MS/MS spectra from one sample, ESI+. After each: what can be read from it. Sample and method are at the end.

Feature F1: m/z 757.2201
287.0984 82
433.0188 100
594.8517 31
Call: Tentative composition C33H41O20+. A better scan would help confirm this. Much of the strong signal is not assigned to this ion. RT 29.5 min. Energy setting: 35.

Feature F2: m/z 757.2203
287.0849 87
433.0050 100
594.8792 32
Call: Tentative composition C33H41O20+. A better scan would help confirm this. RT 29.5 min. Energy setting: 35.

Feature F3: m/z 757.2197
287.0706 85 C19H11O3+
433.0647 100
594.9219 31
Call: Tentative composition C33H41O20+. A better scan would help confirm this. RT 29.6 min. Energy setting: 35.

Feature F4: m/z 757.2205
287.0335 86
433.0854 100 C13H21O16+
594.8745 33
Call: Tentative composition C33H41O20+. A better scan would help confirm this. RT 29.6 min. Energy setting: 35.

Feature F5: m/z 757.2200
287.0915 77 C16H15O5+
433.0667 100 C9H21O19+
594.8467 30
Call: Tentative composition C33H41O20+. A better scan would help confirm this. RT 29.6 min. Energy setting: 35.

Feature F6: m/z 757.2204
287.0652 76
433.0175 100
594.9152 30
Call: Tentative composition C33H41O20+. A better scan would help confirm this. Much of the strong signal is not assigned to this ion. RT 29.6 min. Energy setting: 35.

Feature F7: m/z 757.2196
287.0965 85 C9H19O10+
433.0414 100 C19H13O12+
594.9823 33
Call: Tentative composition C33H41O20+. RT 29.6 min. Energy setting: 35.

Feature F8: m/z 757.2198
287.0553 80 C15H11O6+
433.0015 100
594.8658 34
Call: Tentative composition C33H41O20+. RT 29.6 min. Energy setting: 35.

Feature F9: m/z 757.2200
287.0537 80 C15H11O6+
432.9742 100 C10H9O19+
594.9410 31
Call: Tentative composition C33H41O20+. RT 29.8 min. Energy setting: 35.

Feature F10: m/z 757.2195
287.0776 80 C12H15O8+
433.0402 100 C19H13O12+
594.4210 3
595.0469 26
Call: Tentative composition C33H41O20+. RT 29.8 min. Energy setting: 35.

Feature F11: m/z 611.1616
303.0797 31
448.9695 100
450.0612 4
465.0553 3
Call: Tentative composition C27H31O16+. Much of the strong signal is not assigned to this ion. RT 31.6 min. Energy setting: 35.

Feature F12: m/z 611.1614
303.1096 30 C13H19O8+
449.0327 100 C19H13O13+ (C8H18O3 lost)
450.0924 6
465.0407 3
Call: Tentative composition C27H31O16+. A better scan would help confirm this. RT 31.7 min. Energy setting: 35.

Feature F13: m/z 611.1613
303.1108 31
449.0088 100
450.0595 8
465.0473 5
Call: Tentative composition C27H31O16+. A better scan would help confirm this. Much of the strong signal is not assigned to this ion. RT 31.7 min. Energy setting: 35.

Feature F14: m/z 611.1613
303.1168 31 C24H15+
449.0561 100 C16H17O15+ (C11H14O lost)
450.1455 4
464.9899 3
Call: Tentative composition C27H31O16+. A better scan would help confirm this. RT 31.7 min. Energy setting: 35.

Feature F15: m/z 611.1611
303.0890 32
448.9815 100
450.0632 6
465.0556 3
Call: Tentative composition C27H31O16+. A better scan would help confirm this. Much of the strong signal is not assigned to this ion. RT 31.7 min. Energy setting: 35.

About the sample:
Listed for the study as a whole: Lotus japonicus, blank sample
Instrument: LTQ-FT (Thermo Fisher Scientific)
This injection: tissue: flower; ecotype: MG-20; organism: Lotus japonicus
Data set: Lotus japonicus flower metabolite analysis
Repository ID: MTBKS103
